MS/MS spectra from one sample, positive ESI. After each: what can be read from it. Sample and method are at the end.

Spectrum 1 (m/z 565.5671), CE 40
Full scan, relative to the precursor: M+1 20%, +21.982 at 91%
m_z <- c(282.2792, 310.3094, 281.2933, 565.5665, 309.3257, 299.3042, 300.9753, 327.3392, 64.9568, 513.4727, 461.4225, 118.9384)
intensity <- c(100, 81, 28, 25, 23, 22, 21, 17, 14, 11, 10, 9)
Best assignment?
The ion is C36H73N2O2+. A better scan would help confirm this. Retention time: 64 s.

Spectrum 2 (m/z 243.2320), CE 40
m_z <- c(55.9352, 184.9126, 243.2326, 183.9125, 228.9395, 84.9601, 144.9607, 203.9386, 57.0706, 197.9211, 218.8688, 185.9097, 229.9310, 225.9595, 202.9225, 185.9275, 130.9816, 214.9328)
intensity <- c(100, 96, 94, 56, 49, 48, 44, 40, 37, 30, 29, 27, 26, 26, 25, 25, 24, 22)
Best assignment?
Likely inorganic or metal-containing ion. The spectrum may be mixed. Retention time: 64 s.

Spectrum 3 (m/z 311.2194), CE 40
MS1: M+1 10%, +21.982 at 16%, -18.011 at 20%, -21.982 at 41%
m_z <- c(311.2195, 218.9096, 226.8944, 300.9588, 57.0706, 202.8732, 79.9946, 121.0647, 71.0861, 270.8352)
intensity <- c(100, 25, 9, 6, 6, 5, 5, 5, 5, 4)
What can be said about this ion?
The ion is C16H32NaO4+. Another ion of the same compound would help confirm this. Retention time: 65 s.

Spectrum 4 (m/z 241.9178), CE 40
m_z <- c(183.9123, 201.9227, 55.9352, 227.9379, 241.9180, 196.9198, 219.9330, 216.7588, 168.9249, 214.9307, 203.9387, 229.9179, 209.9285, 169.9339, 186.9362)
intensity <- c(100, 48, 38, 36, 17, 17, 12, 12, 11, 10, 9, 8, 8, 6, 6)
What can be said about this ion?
Likely inorganic or metal-containing ion. The spectrum may be mixed. Retention time: 65 s.

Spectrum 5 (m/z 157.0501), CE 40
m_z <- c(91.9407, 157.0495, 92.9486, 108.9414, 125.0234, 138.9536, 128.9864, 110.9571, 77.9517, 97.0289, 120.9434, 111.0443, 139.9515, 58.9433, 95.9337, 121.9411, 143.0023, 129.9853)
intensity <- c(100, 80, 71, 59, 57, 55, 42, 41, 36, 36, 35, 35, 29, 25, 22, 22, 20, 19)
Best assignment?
Ion formula probably C7H9O4+. Another ion of the same compound would help confirm this. Some main peaks are unassigned, so the spectrum may be mixed. The spectrum may be mixed. Retention time: 65 s.

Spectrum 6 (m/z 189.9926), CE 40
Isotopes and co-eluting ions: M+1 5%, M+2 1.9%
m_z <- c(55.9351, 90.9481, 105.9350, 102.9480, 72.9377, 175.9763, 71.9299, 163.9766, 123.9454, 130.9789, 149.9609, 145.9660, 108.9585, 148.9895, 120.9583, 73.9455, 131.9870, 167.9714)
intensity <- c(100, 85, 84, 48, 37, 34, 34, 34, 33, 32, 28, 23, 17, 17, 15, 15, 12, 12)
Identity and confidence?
Likely inorganic or metal-containing ion. Retention time: 66 s.

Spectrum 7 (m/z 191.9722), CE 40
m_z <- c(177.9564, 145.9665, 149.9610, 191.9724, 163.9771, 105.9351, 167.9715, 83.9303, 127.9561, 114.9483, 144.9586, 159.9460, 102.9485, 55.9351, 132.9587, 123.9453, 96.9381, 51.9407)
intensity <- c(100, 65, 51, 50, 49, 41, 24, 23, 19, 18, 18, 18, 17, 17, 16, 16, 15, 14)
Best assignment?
Likely inorganic or metal-containing ion. The spectrum may be mixed. Retention time: 66 s.

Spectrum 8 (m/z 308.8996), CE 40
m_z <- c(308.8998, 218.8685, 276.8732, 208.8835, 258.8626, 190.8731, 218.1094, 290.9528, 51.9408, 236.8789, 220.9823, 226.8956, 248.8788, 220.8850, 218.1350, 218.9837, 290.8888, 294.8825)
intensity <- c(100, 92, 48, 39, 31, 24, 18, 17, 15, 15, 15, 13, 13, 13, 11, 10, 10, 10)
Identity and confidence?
Likely inorganic or metal-containing ion. Retention time: 68 s.

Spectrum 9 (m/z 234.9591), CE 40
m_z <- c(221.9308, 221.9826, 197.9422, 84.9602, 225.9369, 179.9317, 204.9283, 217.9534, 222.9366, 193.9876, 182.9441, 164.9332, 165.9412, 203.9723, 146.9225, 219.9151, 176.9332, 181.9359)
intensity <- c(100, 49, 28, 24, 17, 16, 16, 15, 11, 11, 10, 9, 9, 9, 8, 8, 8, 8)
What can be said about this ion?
Likely inorganic or metal-containing ion. The spectrum may be mixed. Retention time: 69 s.

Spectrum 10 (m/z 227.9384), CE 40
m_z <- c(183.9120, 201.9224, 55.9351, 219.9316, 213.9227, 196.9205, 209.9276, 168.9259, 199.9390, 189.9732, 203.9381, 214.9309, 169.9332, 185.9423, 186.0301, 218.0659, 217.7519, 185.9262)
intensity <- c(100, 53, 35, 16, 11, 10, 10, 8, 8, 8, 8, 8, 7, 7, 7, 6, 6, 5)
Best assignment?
Likely inorganic or metal-containing ion. Retention time: 70 s.

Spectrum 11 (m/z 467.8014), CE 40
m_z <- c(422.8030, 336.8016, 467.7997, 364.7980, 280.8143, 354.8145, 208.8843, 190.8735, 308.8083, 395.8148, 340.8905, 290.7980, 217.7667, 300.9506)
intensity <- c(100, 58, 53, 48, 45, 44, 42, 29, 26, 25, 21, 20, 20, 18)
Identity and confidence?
Likely inorganic or metal-containing ion. Retention time: 70 s.

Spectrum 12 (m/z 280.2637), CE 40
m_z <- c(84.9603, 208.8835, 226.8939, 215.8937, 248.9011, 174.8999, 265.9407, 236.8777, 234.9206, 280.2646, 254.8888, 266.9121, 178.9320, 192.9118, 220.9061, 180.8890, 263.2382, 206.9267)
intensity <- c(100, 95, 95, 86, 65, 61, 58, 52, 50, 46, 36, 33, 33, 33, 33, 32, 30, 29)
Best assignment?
Ion formula probably C18H34NO+. This spectrum alone may not be enough to confirm it. Some main peaks are unassigned, so the spectrum may be mixed. The spectrum may be mixed. Retention time: 71 s.

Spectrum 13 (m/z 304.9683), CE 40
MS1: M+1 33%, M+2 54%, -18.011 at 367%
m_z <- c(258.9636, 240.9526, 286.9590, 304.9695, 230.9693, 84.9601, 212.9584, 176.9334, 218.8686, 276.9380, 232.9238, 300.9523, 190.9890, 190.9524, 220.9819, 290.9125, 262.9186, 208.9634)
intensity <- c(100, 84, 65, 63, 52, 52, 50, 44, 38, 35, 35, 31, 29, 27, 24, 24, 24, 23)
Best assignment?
Likely inorganic or metal-containing ion. Retention time: 71 s.

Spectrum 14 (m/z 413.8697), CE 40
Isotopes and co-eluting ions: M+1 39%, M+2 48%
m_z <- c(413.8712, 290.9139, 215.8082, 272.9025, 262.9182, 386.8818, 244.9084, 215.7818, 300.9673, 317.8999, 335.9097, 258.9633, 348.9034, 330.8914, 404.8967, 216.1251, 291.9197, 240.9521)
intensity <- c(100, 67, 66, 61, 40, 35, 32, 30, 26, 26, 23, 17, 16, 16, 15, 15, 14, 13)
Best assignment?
Likely inorganic or metal-containing ion. Retention time: 71 s.

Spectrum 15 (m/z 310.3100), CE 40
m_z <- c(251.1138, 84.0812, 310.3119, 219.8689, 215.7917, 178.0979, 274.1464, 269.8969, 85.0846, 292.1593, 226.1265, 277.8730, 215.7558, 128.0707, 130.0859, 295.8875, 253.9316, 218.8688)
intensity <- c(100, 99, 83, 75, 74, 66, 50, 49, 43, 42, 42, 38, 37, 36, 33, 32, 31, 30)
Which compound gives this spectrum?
Ion formula probably C20H40NO+. This spectrum alone may not be enough to confirm it. Some main peaks are unassigned, so the spectrum may be mixed. The spectrum may be mixed. Retention time: 71 s.

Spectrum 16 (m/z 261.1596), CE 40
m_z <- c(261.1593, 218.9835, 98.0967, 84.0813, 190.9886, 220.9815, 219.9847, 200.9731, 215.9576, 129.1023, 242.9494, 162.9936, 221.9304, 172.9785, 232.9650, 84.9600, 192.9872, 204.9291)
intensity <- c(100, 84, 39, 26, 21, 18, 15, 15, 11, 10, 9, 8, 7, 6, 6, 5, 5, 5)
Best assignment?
Ion formula probably C15H21N2O2+. A better scan would help confirm this. The spectrum may be mixed. Retention time: 71 s.

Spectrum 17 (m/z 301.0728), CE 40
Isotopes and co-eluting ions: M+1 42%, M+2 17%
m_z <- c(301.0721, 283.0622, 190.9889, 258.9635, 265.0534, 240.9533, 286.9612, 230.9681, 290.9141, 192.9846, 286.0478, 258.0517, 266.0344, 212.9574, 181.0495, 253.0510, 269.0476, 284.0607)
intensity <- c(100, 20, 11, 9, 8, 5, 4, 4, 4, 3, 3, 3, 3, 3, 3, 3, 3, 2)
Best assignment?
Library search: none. No formula scored well. Neutral losses: H2O to 283.0622, CH4O to 269.0476, 2 H2O to 265.0534. Retention time: 71 s.

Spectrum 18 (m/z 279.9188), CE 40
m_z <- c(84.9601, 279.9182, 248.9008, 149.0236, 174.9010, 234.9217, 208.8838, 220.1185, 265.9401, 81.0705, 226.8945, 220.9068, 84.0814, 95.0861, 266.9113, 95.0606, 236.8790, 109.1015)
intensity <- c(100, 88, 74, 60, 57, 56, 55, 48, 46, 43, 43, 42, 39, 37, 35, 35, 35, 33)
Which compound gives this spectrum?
Likely inorganic or metal-containing ion. A better scan would help confirm this. The spectrum may be mixed. Retention time: 71 s.

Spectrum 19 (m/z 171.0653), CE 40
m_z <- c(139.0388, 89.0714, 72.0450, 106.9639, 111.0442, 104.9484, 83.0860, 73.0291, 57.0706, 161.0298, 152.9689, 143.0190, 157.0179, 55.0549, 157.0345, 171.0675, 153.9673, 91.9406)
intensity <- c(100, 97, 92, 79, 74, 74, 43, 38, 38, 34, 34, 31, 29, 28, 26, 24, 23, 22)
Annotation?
Ion formula probably C8H11O4+. Another ion of the same compound would help confirm this. The spectrum may be mixed. Retention time: 71 s.

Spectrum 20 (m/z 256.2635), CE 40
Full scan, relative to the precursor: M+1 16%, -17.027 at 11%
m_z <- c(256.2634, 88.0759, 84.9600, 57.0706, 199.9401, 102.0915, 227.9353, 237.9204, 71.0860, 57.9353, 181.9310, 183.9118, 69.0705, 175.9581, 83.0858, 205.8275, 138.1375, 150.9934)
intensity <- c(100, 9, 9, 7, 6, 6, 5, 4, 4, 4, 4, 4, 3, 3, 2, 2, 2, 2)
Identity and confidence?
The ion is C16H34NO+. Retention time: 72 s.

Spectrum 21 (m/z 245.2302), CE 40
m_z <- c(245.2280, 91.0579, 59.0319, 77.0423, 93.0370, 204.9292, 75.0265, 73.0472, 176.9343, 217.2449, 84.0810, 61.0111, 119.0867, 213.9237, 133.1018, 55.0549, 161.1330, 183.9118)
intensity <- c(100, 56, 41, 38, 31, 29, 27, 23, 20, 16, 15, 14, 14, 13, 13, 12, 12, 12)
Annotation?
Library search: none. No formula scored well. The spectrum may be mixed. Retention time: 72 s.

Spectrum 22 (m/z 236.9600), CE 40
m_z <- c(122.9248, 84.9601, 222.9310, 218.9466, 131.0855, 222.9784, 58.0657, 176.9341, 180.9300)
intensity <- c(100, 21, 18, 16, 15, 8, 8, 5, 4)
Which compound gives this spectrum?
Likely inorganic or metal-containing ion. The spectrum may be mixed. Retention time: 72 s.

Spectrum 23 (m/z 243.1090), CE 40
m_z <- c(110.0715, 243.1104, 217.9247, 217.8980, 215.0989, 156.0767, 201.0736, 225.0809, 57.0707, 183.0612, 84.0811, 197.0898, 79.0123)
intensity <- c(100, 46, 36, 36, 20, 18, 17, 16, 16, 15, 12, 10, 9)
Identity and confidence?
The ion is C9H15N4O4+. Class: Carboxylic acids and derivatives. A better scan would help confirm this. The spectrum may be mixed. Retention time: 72 s.
Peaks:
57.0707 C4H9+
84.0811 C5H10N+
110.0715 C5H8N3+
156.0767 C6H10N3O2+
243.1104 precursor

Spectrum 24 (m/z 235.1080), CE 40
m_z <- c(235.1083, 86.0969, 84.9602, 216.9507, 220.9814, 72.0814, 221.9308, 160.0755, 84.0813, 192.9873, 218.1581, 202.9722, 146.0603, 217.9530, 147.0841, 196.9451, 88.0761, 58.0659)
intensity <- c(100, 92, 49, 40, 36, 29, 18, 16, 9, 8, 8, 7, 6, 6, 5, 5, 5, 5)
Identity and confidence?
Ion formula probably C12H15N2O3+. A better scan would help confirm this. The spectrum may be mixed. Retention time: 72 s.

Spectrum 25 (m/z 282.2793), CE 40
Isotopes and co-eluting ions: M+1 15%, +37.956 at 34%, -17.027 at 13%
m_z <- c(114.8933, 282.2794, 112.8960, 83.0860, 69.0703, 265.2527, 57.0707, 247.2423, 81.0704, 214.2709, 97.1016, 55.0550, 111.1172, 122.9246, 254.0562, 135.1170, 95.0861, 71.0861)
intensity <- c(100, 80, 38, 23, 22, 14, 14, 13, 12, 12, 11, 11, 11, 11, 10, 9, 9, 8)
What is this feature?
The ion is C18H36NO+. Retention time: 73 s.

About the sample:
Organism or sample type: Triticum aestivum
Instrument: Thermo Q Exactive HF-X Orbitrap
Sample: extract: 80% methanol; material: grain; strain: Zhoumai 22; method: positive polarity, C18; chromatography: Reversed phase; Thermo Hypersil GOLD C18 (100 x 2.1mm, 1.9um); sample source: wheat grains
Data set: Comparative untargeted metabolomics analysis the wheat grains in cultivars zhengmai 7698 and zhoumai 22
